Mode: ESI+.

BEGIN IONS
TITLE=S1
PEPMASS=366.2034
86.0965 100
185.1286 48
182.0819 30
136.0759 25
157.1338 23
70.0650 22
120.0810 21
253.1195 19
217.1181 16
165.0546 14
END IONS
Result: Tentatively Ala-Ile-Tyr, CCC(C)C(NC(=O)C(C)N)C(=O)NC(Cc1ccc(O)cc1)C(=O)O or a related isomer (C18H27N3O5, [M+H]+). Class: Polypeptides. tR 3.7 min.
Candidates for C18H27N3O5 [M+H]+, with the chance of each: Ile-Ala-Tyr, CCC(C)C(N)C(=O)NC(C)C(=O)NC(Cc1ccc(O)cc1)C(=O)O 0.17; Ala-Ile-Tyr, CCC(C)C(NC(=O)C(C)N)C(=O)NC(Cc1ccc(O)cc1)C(=O)O 0.10; Leu-Ala-Tyr, CC(C)CC(N)C(=O)NC(C)C(=O)NC(Cc1ccc(O)cc1)C(=O)O 0.06; not listed 0.67

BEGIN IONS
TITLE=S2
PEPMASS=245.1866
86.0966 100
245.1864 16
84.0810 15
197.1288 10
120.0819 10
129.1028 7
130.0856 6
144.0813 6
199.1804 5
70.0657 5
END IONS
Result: [M+H]+ of C12H24N2O3; probably H-Ile-Leu-OH, CCC(C)C(N)C(=O)NC(CC(C)C)C(=O)O or a near isomer. Class: Carboxylic acids and derivatives. tR 3.9 min.
Candidates for C12H24N2O3 [M+H]+, with the chance of each: Leucylleucine, CC(C)CC(N)C(=O)NC(CC(C)C)C(=O)O 0.30; H-Leu-Ile-OH, CCC(C)C(NC(=O)C(N)CC(C)C)C(=O)O 0.08; H-Ile-Leu-OH, CCC(C)C(N)C(=O)NC(CC(C)C)C(=O)O 0.06; Isoleucylisoleucine, CCC(C)C(N)C(=O)NC(C(=O)O)C(C)CC 0.04; not listed 0.52

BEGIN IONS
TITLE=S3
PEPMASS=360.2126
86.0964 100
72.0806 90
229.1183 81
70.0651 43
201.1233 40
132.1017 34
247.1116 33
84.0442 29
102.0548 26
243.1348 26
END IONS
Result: Likely formula C16H29N3O6 ([M+H]+, ion C16H30N3O6+). tR 4.3 min.
Candidates for C16H29N3O6 [M+H]+, with the chance of each: Val-Glu-Ile, CCC(C)C(NC(=O)C(CCC(=O)O)NC(=O)C(N)C(C)C)C(=O)O 0.07; Glu-Val-Ile, CCC(C)C(NC(=O)C(NC(=O)C(N)CCC(=O)O)C(C)C)C(=O)O 0.03; not listed 0.90

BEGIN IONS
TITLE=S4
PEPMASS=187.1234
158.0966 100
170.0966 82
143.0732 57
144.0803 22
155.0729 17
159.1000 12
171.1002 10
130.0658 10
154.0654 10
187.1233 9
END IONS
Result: Tentatively Tetrahydroharman, CC1NCCc2c1[nH]c1ccccc21 (C12H14N2, [M+H]+). tR 4.4 min.
Candidates for C12H14N2 [M+H]+, with the chance of each: Tetrahydroharman, CC1NCCc2c1[nH]c1ccccc21 0.63; 1-methyl-2,3,4,5-tetrahydro-1H-pyrido[4,3-b]indole, CC1NCCc2[nH]c3ccccc3c21 0.06; not listed 0.31

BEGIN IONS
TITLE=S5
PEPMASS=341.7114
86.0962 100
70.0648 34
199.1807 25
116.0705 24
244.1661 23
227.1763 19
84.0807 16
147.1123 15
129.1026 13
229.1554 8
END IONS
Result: By mass alone: 129.1026 C6H13N2O+, 116.0705 C5H10NO2+, 86.0962 C5H12N+, 84.0807 C5H10N+, 70.0648 C4H8N+. Commonly read as 86.0962 (leucine or isoleucine immonium), 84.0807 (lysine or pipecolate immonium), 70.0648 (proline immonium), though other structures fit. tR 4.4 min.

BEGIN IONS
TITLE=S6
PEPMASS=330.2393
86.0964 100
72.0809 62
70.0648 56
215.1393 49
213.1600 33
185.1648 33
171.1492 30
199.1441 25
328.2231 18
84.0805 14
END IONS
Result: Likely formula C16H31N3O4 ([M+H]+, ion C16H32N3O4+). tR 4.5 min.
Candidates for C16H31N3O4 [M+H]+, with the chance of each: Val-Val-Ile, CCC(C)C(NC(=O)C(NC(=O)C(N)C(C)C)C(C)C)C(=O)O 0.11; not listed 0.89

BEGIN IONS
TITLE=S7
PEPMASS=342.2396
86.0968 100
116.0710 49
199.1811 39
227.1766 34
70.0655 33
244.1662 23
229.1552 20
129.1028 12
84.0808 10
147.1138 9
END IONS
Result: Tentatively Ile-Ile-Pro, CCC(C)C(N)C(=O)NC(C(=O)N1CCCC1C(=O)O)C(C)CC or a related isomer (C17H31N3O4, [M+H]+). Class: Carboxylic acids and derivatives. tR 4.6 min.
Candidates for C17H31N3O4 [M+H]+, with the chance of each: Ile-Ile-Pro, CCC(C)C(N)C(=O)NC(C(=O)N1CCCC1C(=O)O)C(C)CC 0.25; Ile-Leu-Pro, CCC(C)C(N)C(=O)NC(CC(C)C)C(=O)N1CCCC1C(=O)O 0.08; Leu-Ile-Pro, CCC(C)C(NC(=O)C(N)CC(C)C)C(=O)N1CCCC1C(=O)O 0.05; Leu-Leu-Pro, CC(C)CC(N)C(=O)NC(CC(C)C)C(=O)N1CCCC1C(=O)O 0.05; not listed 0.57

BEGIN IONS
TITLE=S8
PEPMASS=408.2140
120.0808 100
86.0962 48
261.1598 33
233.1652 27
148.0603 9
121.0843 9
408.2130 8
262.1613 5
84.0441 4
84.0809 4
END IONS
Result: Likely formula C20H29N3O6 ([M+H]+, ion C20H30N3O6+). Class: Polypeptides. tR 4.6 min.
Candidates for C20H29N3O6 [M+H]+, with the chance of each: Leu-Phe-Glu, CC(C)CC(N)C(=O)NC(Cc1ccccc1)C(=O)NC(CCC(=O)O)C(=O)O 0.28; Ile-Phe-Glu, CCC(C)C(N)C(=O)NC(Cc1ccccc1)C(=O)NC(CCC(=O)O)C(=O)O 0.17; not listed 0.55

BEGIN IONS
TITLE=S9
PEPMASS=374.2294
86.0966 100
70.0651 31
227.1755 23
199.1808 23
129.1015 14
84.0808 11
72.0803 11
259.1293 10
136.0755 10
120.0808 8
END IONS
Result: Tentatively Ile-Ile-Glu, CCC(C)C(N)C(=O)NC(C(=O)NC(CCC(=O)O)C(=O)O)C(C)CC or a related isomer (C17H31N3O6, [M+H]+). tR 4.7 min.
Candidates for C17H31N3O6 [M+H]+, with the chance of each: Ile-Ile-Glu, CCC(C)C(N)C(=O)NC(C(=O)NC(CCC(=O)O)C(=O)O)C(C)CC 0.14; Leu-Leu-Glu, CC(C)CC(N)C(=O)NC(CC(C)C)C(=O)NC(CCC(=O)O)C(=O)O 0.10; Ile-Leu-Glu, CCC(C)C(N)C(=O)NC(CC(C)C)C(=O)NC(CCC(=O)O)C(=O)O 0.07; Leu-Ile-Glu, CCC(C)C(NC(=O)C(N)CC(C)C)C(=O)NC(CCC(=O)O)C(=O)O 0.05; not listed 0.64

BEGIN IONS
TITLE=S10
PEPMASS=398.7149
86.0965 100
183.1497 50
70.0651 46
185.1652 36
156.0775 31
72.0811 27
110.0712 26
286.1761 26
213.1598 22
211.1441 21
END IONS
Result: By mass alone: 86.0965 C5H12N+, 72.0811 C4H10N+, 70.0651 C4H8N+. Commonly read as 86.0965 (leucine or isoleucine immonium), 70.0651 (proline immonium), though other structures fit. tR 4.8 min.

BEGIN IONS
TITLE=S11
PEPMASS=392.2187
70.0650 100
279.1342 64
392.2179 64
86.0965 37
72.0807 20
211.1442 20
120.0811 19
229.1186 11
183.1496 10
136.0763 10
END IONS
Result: Tentatively Ile-Pro-Tyr, CCC(C)C(N)C(=O)N1CCCC1C(=O)NC(Cc1ccc(O)cc1)C(=O)O or a related isomer (C20H29N3O5, [M+H]+). Class: Carboxylic acids and derivatives. tR 4.9 min.
Candidates for C20H29N3O5 [M+H]+, with the chance of each: Ile-Pro-Tyr, CCC(C)C(N)C(=O)N1CCCC1C(=O)NC(Cc1ccc(O)cc1)C(=O)O 0.29; Leu-Pro-Tyr, CC(C)CC(N)C(=O)N1CCCC1C(=O)NC(Cc1ccc(O)cc1)C(=O)O 0.15; not listed 0.56

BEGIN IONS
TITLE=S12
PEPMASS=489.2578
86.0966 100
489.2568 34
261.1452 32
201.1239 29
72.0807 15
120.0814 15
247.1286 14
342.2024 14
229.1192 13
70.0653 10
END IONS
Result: Likely formula C21H36N4O9 ([M+H]+, ion C21H37N4O9+). This scan alone may not settle the call. tR 4.9 min.

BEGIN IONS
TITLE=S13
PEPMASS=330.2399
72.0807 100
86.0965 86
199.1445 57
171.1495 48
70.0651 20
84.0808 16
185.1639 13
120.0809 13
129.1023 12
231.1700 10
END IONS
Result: Likely formula C16H31N3O4 ([M+H]+, ion C16H32N3O4+). tR 5.0 min.
Candidates for C16H31N3O4 [M+H]+, with the chance of each: Val-Val-Leu, CC(C)CC(NC(=O)C(NC(=O)C(N)C(C)C)C(C)C)C(=O)O 0.29; Val-Val-Ile, CCC(C)C(NC(=O)C(NC(=O)C(N)C(C)C)C(C)C)C(=O)O 0.18; not listed 0.53

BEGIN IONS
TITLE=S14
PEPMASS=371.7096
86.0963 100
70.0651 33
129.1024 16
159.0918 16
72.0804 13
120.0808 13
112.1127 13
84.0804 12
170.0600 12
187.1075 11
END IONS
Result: By mass alone: 159.0918 C10H11N2+, 129.1024 C6H13N2O+, 86.0963 C5H12N+, 72.0804 C4H10N+, 70.0651 C4H8N+. Commonly read as 159.0918 (tryptophan immonium), 86.0963 (leucine or isoleucine immonium), 70.0651 (proline immonium), though other structures fit. tR 5.0 min.

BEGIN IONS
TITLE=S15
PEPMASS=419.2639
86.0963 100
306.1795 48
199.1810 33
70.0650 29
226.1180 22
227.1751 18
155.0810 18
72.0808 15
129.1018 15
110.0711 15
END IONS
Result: By mass alone: 86.0963 C5H12N+, 72.0808 C4H10N+, 70.0650 C4H8N+. Commonly read as 86.0963 (leucine or isoleucine immonium), 70.0650 (proline immonium), though other structures fit. tR 5.0 min.

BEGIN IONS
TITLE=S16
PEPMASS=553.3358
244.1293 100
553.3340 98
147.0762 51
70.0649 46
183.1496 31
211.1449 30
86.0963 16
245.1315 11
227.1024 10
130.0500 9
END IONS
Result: Tentatively CC(C)CC(N)C(=O)N1CCCC1C(=O)NC(C(=O)N1CCCC1C(=O)NC(CCC(N)=O)C(=O)O)C(C)C or a related isomer (C26H44N6O7, [M+H]+). tR 5.1 min.
Candidates for C26H44N6O7 [M+H]+, with the chance of each: CC(C)CC(N)C(=O)N1CCCC1C(=O)NC(C(=O)N1CCCC1C(=O)NC(CCC(N)=O)C(=O)O)C(C)C 0.54; not listed 0.46

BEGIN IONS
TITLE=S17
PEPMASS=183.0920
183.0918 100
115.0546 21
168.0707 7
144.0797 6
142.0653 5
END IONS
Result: Tentatively Harman, Cc1nccc2c1[nH]c1ccccc12 (C12H10N2, [M+H]+). tR 5.1 min.
Candidates for C12H10N2 [M+H]+, with the chance of each: Harman, Cc1nccc2c1[nH]c1ccccc12 0.58; not listed 0.42

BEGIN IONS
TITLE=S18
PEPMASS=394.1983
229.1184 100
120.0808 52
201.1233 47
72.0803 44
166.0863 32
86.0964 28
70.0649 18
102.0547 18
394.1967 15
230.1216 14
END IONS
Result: Tentatively Val-Glu-Phe, CC(C)C(N)C(=O)NC(CCC(=O)O)C(=O)NC(Cc1ccccc1)C(=O)O or a related isomer (C19H27N3O6, [M+H]+). Class: Carboxylic acids and derivatives. tR 5.1 min.
Candidates for C19H27N3O6 [M+H]+, with the chance of each: Val-Glu-Phe, CC(C)C(N)C(=O)NC(CCC(=O)O)C(=O)NC(Cc1ccccc1)C(=O)O 0.69; not listed 0.31

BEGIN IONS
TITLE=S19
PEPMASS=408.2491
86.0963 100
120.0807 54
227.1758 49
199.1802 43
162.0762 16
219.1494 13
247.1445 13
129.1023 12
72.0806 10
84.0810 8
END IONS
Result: Tentatively Leu-Ile-Tyr, CCC(C)C(NC(=O)C(N)CC(C)C)C(=O)NC(Cc1ccc(O)cc1)C(=O)O or a related isomer (C21H33N3O5, [M+H]+). tR 5.2 min.
Candidates for C21H33N3O5 [M+H]+, with the chance of each: Leu-Ile-Tyr, CCC(C)C(NC(=O)C(N)CC(C)C)C(=O)NC(Cc1ccc(O)cc1)C(=O)O 0.05; Leu-Leu-Tyr, CC(C)CC(N)C(=O)NC(CC(C)C)C(=O)NC(Cc1ccc(O)cc1)C(=O)O 0.05; Ile-Ile-Tyr, CCC(C)C(N)C(=O)NC(C(=O)NC(Cc1ccc(O)cc1)C(=O)O)C(C)CC 0.03; Ile-Leu-Tyr, CCC(C)C(N)C(=O)NC(CC(C)C)C(=O)NC(Cc1ccc(O)cc1)C(=O)O 0.03; not listed 0.84

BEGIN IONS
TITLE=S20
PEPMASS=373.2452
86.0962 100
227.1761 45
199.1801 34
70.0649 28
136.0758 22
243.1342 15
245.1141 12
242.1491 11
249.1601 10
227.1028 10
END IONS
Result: Tentative composition C17H33N4O5+. tR 5.2 min.
Candidates for C17H32N4O5 [M+H]+, with the chance of each: Ile-Ile-Gln, CCC(C)C(N)C(=O)NC(C(=O)NC(CCC(N)=O)C(=O)O)C(C)CC 0.16; Leu-Leu-Gln, CC(C)CC(N)C(=O)NC(CC(C)C)C(=O)NC(CCC(N)=O)C(=O)O 0.06; Ile-Leu-Gln, CCC(C)C(N)C(=O)NC(CC(C)C)C(=O)NC(CCC(N)=O)C(=O)O 0.06; Leu-Ile-Gln, CCC(C)C(NC(=O)C(N)CC(C)C)C(=O)NC(CCC(N)=O)C(=O)O 0.04; not listed 0.68

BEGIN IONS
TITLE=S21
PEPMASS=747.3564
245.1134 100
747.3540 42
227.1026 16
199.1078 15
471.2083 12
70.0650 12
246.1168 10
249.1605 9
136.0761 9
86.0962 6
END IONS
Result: By mass alone: 136.0761 C8H10NO+, 86.0962 C5H12N+, 70.0650 C4H8N+. tR 5.2 min.

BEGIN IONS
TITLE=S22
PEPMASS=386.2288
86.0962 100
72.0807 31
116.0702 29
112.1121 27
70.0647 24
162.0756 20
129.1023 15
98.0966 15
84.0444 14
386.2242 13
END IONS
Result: Tentative composition C18H32N3O6+. This spectrum alone may not be enough to confirm it. tR 5.3 min.

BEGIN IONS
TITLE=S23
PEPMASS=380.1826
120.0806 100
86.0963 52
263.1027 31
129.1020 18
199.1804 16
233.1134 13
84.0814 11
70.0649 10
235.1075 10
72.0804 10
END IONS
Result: Tentatively Phe-Asp-Val, CC(C)C(NC(=O)C(CC(=O)O)NC(=O)C(N)Cc1ccccc1)C(=O)O or a related isomer (C18H25N3O6, [M+H]+). Class: Carboxylic acids and derivatives. tR 5.3 min.
Candidates for C18H25N3O6 [M+H]+, with the chance of each: Phe-Asp-Val, CC(C)C(NC(=O)C(CC(=O)O)NC(=O)C(N)Cc1ccccc1)C(=O)O 0.67; not listed 0.33

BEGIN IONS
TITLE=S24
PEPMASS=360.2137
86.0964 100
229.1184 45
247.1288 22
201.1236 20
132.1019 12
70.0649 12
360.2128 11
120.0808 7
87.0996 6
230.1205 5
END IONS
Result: Tentatively Leu-Asp-Ile, CCC(C)C(NC(=O)C(CC(=O)O)NC(=O)C(N)CC(C)C)C(=O)O or a related isomer (C16H29N3O6, [M+H]+). tR 5.4 min.
Candidates for C16H29N3O6 [M+H]+, with the chance of each: Ile-Asp-Ile, CCC(C)C(N)C(=O)NC(CC(=O)O)C(=O)NC(C(=O)O)C(C)CC 0.13; Leu-Asp-Ile, CCC(C)C(NC(=O)C(CC(=O)O)NC(=O)C(N)CC(C)C)C(=O)O 0.08; Ile-Asp-Leu, CCC(C)C(N)C(=O)NC(CC(=O)O)C(=O)NC(CC(C)C)C(=O)O 0.06; Leu-Asp-Leu, CC(C)CC(N)C(=O)NC(CC(=O)O)C(=O)NC(CC(C)C)C(=O)O 0.06; not listed 0.67

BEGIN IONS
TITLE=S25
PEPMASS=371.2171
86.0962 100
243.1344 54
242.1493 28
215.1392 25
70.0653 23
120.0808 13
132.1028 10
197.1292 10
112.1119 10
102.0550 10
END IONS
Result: Tentative composition C18H31N2O6+. Another ion of the same compound would help confirm this. tR 5.4 min.

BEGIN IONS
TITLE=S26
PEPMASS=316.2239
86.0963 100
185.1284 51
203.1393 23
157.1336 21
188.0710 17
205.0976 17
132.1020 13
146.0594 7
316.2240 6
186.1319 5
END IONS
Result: Tentatively Ala-Leu-Ile, CCC(C)C(NC(=O)C(CC(C)C)NC(=O)C(C)N)C(=O)O or a related isomer (C15H29N3O4, [M+H]+). tR 5.4 min.

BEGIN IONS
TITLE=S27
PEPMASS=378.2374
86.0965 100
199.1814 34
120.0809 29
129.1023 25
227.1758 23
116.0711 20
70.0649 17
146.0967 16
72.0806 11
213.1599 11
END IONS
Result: By mass alone: 146.0967 C10H12N+, 120.0809 C8H10N+, 116.0711 C5H10NO2+, 86.0965 C5H12N+, 70.0649 C4H8N+. Commonly read as 120.0809 (phenylalanine immonium), 86.0965 (leucine or isoleucine immonium), 70.0649 (proline immonium), though other structures fit. tR 5.4 min.

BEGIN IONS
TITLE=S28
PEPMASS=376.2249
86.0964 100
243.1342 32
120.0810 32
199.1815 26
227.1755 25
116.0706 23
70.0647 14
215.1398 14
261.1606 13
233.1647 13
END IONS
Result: Tentatively Leu-Ile-Met, CCC(C)C(NC(=O)C(N)CC(C)C)C(=O)NC(CCSC)C(=O)O or a related isomer (C17H33N3O4S, [M+H]+). tR 5.4 min.

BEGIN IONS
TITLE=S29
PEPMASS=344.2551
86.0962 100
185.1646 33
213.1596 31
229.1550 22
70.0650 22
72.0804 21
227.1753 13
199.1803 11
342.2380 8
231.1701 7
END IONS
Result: Tentatively Val-Leu-Ile, CCC(C)C(NC(=O)C(CC(C)C)NC(=O)C(N)C(C)C)C(=O)O or a related isomer (C17H33N3O4, [M+H]+). Class: Polypeptides. tR 5.4 min.
Candidates for C17H33N3O4 [M+H]+, with the chance of each: Val-Ile-Ile, CCC(C)C(NC(=O)C(NC(=O)C(N)C(C)C)C(C)CC)C(=O)O 0.06; Val-Ile-Leu, CCC(C)C(NC(=O)C(N)C(C)C)C(=O)NC(CC(C)C)C(=O)O 0.04; Val-Leu-Ile, CCC(C)C(NC(=O)C(CC(C)C)NC(=O)C(N)C(C)C)C(=O)O 0.03; not listed 0.87

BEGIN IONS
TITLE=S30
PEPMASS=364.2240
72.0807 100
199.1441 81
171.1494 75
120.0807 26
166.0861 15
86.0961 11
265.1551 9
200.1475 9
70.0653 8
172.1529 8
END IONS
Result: [M+H]+ of C19H29N3O4; probably Val-Val-Phe, CC(C)C(N)C(=O)NC(C(=O)NC(Cc1ccccc1)C(=O)O)C(C)C or a near isomer. Class: Polypeptides. tR 5.6 min.
Candidates for C19H29N3O4 [M+H]+, with the chance of each: Val-Val-Phe, CC(C)C(N)C(=O)NC(C(=O)NC(Cc1ccccc1)C(=O)O)C(C)C 0.75; not listed 0.25

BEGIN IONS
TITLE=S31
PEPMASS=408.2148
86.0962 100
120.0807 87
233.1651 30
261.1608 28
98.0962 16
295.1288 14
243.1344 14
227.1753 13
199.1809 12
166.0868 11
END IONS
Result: Likely formula C20H29N3O6 ([M+H]+, ion C20H30N3O6+). Class: Polypeptides. tR 5.6 min.
Candidates for C20H29N3O6 [M+H]+, with the chance of each: Leu-Phe-Glu, CC(C)CC(N)C(=O)NC(Cc1ccccc1)C(=O)NC(CCC(=O)O)C(=O)O 0.28; Ile-Phe-Glu, CCC(C)C(N)C(=O)NC(Cc1ccccc1)C(=O)NC(CCC(=O)O)C(=O)O 0.17; not listed 0.55

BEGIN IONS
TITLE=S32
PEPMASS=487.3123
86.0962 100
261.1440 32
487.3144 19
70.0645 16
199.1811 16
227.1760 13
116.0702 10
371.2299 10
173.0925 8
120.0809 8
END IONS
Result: Tentative composition C23H43N4O7+. This spectrum alone may not be enough to confirm it. tR 5.6 min.

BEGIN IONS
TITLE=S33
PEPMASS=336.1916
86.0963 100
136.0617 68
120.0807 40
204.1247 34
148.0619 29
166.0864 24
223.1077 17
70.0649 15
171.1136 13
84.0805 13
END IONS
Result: Tentatively Leu-Gly-Phe, CC(C)CC(N)C(=O)NCC(=O)NC(Cc1ccccc1)C(=O)O or a related isomer (C17H25N3O4, [M+H]+). Class: Polypeptides. tR 5.7 min.
Candidates for C17H25N3O4 [M+H]+, with the chance of each: Gly-Leu-Phe, CC(C)CC(NC(=O)CN)C(=O)NC(Cc1ccccc1)C(=O)O 0.13; Ile-Gly-Phe, CCC(C)C(N)C(=O)NCC(=O)NC(Cc1ccccc1)C(=O)O 0.09; Leu-Gly-Phe, CC(C)CC(N)C(=O)NCC(=O)NC(Cc1ccccc1)C(=O)O 0.08; not listed 0.70

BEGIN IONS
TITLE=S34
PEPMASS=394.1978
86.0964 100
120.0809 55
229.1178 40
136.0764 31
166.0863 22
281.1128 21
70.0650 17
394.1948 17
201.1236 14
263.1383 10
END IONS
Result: Likely formula C19H27N3O6 ([M+H]+, ion C19H28N3O6+). tR 5.7 min.
Candidates for C19H27N3O6 [M+H]+, with the chance of each: Ile-Asp-Phe, CCC(C)C(N)C(=O)NC(CC(=O)O)C(=O)NC(Cc1ccccc1)C(=O)O 0.20; Leu-Asp-Phe, CC(C)CC(N)C(=O)NC(CC(=O)O)C(=O)NC(Cc1ccccc1)C(=O)O 0.11; not listed 0.69

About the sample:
Organism or sample type: Vibrio coralliilyticus
Acquired on: impact II
Preparation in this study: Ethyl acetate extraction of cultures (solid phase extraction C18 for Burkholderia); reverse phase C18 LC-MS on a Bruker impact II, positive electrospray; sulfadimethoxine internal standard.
Material: bacterial culture from coral isolate
Extract: fresh (wet) material
Keywords: microbeMAAST, Burkholderia, Virbrio
MassIVE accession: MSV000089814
